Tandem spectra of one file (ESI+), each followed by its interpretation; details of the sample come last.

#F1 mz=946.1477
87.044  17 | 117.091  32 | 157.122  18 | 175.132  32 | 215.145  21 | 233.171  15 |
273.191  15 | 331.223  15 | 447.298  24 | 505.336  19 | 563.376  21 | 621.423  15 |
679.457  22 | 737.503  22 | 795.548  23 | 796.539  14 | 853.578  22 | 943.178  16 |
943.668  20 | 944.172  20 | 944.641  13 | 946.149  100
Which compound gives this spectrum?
Small ions: 157.122 C9H17O2+, 117.091 C6H13O2+, 87.044 C4H7O2+. Formula: undetermined. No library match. Retention 9.7 min.

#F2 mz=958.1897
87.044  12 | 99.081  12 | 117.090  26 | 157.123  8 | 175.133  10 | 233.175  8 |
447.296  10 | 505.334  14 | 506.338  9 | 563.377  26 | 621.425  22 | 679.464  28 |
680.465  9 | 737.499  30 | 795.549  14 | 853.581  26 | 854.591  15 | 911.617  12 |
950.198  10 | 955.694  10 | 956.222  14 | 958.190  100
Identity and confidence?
Small ions: 99.081 C6H11O+, 87.044 C4H7O2+. Formula: undetermined. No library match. Retention 9.7 min.

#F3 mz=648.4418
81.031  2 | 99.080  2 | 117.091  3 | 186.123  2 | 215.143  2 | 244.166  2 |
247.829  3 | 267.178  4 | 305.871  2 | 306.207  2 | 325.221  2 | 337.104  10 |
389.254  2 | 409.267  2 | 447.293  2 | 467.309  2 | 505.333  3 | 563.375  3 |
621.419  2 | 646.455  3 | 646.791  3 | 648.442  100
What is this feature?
Small ions: 117.091 C6H13O2+, 99.080 C6H11O+. Formula: undetermined. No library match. Retention 9.8 min.

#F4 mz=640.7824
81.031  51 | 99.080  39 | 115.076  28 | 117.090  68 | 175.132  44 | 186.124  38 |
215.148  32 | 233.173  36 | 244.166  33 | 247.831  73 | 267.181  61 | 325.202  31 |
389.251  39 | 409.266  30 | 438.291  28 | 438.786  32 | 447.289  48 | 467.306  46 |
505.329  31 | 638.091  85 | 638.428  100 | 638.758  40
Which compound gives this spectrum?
Small ions: 99.080 C6H11O+. Formula: undetermined. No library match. Retention 9.7 min.

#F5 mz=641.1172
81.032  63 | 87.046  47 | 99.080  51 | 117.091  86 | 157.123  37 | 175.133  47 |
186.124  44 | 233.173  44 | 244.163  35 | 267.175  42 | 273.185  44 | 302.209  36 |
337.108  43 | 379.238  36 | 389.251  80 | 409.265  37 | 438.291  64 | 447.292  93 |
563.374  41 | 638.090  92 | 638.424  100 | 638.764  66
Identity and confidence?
Tentative composition C30H25O16+. A better scan would help confirm this. Some main peaks are unassigned, so the spectrum may be mixed. Retention 9.7 min.

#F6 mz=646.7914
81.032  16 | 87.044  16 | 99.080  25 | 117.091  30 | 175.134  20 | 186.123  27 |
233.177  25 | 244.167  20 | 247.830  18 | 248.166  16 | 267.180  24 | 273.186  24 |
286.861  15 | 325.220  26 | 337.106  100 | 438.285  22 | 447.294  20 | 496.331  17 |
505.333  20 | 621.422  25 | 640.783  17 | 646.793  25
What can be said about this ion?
Small ions: 117.091 C6H13O2+, 87.044 C4H7O2+. Formula: undetermined. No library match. Retention 9.7 min.

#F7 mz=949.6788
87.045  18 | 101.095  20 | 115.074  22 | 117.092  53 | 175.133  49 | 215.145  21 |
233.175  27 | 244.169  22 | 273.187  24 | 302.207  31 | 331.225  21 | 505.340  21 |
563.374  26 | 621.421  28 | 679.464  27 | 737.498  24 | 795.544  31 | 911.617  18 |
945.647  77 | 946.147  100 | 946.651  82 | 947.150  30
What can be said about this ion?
Small ions: 87.045 C4H7O2+. Formula: undetermined. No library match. Retention 9.7 min.

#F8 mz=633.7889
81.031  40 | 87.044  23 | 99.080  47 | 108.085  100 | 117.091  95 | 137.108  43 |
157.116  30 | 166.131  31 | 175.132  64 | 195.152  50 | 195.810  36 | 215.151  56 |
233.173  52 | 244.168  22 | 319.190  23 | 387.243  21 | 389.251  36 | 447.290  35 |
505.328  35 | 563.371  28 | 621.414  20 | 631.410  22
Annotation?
Small ions: 137.108 C8H13N2+, 117.091 C6H13O2+, 87.044 C4H7O2+. Formula: undetermined. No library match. Retention 9.7 min.

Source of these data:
Organism or sample type: Homo sapiens
Mass spectrometer: maXis
This injection: material: feces
Project: Danone fermentation study
